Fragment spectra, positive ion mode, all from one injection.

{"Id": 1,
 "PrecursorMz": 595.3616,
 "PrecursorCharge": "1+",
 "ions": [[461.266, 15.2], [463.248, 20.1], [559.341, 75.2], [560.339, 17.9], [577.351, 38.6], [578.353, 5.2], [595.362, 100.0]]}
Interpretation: Best ion formula, uncertain: C34H52NaO7+. (p = 0.80). tR 971 s.
Peak assignments: m/z 595.362 C34H52NaO7+ precursor | m/z 577.351 C34H50NaO6+ (H2O lost) | m/z 463.248 C27H36NaO5+ (C7H16O2 lost) | m/z 461.266 C28H38NaO4+ (C6H14O3 lost)

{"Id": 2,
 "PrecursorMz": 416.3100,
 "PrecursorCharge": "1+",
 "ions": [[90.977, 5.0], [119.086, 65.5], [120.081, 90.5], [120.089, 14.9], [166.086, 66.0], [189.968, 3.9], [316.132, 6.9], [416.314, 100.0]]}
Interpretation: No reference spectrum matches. No formula scored well. Fragments with one fitting formula: 120.081 C8H10N+, 119.086 C9H11+. Commonly read as 120.081 (phenylalanine immonium), though other structures fit. tR 974 s.

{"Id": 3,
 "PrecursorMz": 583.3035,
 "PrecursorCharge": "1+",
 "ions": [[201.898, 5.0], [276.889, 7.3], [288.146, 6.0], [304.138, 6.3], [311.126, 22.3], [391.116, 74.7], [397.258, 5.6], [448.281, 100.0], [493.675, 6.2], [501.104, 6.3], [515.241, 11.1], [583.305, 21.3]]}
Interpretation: Ion C35H44NaO6+, likely [M+Na]+ of C35H44O6; structure open. A better scan would help confirm this. (p = 0.71). tR 985 s.
Peak assignments: m/z 583.305 C35H44NaO6+ precursor | m/z 515.241 C30H36NaO6+ (C5H8 lost) | m/z 397.258 C22H37O6+ (C13H7Na lost) | m/z 311.126 C17H20NaO4+

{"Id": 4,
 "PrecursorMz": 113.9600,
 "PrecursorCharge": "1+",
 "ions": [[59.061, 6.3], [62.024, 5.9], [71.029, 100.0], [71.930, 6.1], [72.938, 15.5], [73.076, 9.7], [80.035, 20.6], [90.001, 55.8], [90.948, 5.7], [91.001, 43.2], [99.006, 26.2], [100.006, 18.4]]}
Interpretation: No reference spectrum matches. No formula scored well. tR 985 s.

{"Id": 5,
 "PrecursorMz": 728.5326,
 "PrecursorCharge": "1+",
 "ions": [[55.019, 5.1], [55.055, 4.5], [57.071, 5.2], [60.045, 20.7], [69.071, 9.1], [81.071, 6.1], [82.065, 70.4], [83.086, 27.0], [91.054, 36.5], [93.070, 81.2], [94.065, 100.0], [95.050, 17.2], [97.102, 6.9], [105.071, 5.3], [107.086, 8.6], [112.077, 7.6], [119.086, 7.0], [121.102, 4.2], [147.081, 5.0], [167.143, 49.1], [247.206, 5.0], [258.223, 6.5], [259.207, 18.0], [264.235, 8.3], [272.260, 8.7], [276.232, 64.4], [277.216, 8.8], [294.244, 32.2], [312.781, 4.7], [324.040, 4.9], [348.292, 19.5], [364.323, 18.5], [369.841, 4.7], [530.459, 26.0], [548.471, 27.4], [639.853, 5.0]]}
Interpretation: A weak lead: HexCer 34:3;O4, C40H73NO10, [M+H]+. (p = 0.84). tR 987 s.
Peak assignments: m/z 530.459 C34H60NO3+ (C6H14O7 lost) | m/z 294.244 C18H32NO2+ | m/z 277.216 C18H29O2+ | m/z 276.232 C18H30NO+ | m/z 259.207 C18H27O+ | m/z 258.223 C18H28N+ | m/z 247.206 C17H27O+ | m/z 167.143 C11H19O+ | m/z 147.081 C10H11O+ | m/z 121.102 C9H13+ | m/z 119.086 C9H11+ | m/z 112.077 C6H10NO+ | m/z 107.086 C8H11+ | m/z 105.071 C8H9+ | m/z 97.102 C7H13+ | m/z 95.050 C6H7O+ | m/z 94.065 C6H8N+ | m/z 93.070 C7H9+ | m/z 91.054 C7H7+ | m/z 83.086 C6H11+ | m/z 82.065 C5H8N+ | m/z 81.071 C6H9+ | m/z 69.071 C5H9+ | m/z 60.045 C2H6NO+ | m/z 57.071 C4H9+ | m/z 55.055 C4H7+ | m/z 55.019 C3H3O+

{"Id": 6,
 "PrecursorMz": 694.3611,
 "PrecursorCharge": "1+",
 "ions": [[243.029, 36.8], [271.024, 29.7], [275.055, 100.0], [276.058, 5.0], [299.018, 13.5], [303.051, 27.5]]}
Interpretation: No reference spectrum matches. Formula candidates: C39H52NO10+ 0.09. tR 997 s.

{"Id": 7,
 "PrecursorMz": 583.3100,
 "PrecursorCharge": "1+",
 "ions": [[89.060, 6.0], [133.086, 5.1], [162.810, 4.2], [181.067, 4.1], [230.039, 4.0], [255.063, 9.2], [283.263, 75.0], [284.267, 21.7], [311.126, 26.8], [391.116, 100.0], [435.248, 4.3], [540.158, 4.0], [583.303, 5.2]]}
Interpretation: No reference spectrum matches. No formula scored well. Fragments with one fitting formula: 133.086 C6H13O3+, 89.060 C4H9O2+. tR 998 s.

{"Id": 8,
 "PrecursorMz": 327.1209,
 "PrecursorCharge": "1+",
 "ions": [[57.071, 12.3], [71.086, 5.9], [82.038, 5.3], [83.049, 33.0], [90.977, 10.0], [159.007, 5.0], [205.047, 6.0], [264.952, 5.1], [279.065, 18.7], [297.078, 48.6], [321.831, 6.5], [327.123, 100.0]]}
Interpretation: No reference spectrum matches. No formula scored well. Fragments with one fitting formula: 83.049 C5H7O+, 71.086 C5H11+, 57.071 C4H9+. tR 1000 s.

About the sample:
Instrument: Q-Exactive plus
Study design: Standard mixtures (NIH and NIST sets) were measured at several concentrations with different Q-Exactive LC-MS settings to develop the MassFuser tool. Blanks and a QC mix are included.
Method: MS1 resolution 17K, TOP4
Run type: standard
Dose: concentration level 1
Material: NIH standard mixture
Project: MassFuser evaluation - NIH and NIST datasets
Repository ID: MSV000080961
